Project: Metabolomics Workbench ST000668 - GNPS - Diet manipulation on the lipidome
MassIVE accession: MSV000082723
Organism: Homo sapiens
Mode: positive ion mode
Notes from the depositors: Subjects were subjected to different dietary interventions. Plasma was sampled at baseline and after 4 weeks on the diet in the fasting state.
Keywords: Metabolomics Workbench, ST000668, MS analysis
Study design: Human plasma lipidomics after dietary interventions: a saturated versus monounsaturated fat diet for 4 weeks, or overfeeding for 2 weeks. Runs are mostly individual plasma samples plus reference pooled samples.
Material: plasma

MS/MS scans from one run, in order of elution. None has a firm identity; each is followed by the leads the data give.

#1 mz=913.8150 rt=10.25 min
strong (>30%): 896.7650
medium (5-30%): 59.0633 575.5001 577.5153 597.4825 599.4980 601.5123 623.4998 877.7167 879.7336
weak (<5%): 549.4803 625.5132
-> Best ion formula, uncertain: C59H109O6+. This ion alone may not settle the call.

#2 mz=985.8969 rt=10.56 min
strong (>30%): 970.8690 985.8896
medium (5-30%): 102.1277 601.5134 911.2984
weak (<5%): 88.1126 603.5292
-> Best ion formula, uncertain: C63H118NO6+. What was isolated is the M+1 isotope of that ion.

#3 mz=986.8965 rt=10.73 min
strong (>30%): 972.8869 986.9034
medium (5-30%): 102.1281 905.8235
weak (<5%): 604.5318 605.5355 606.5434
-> Best ion formula, uncertain: C63H118NO6+. What was isolated is the M+2 isotope of that ion.
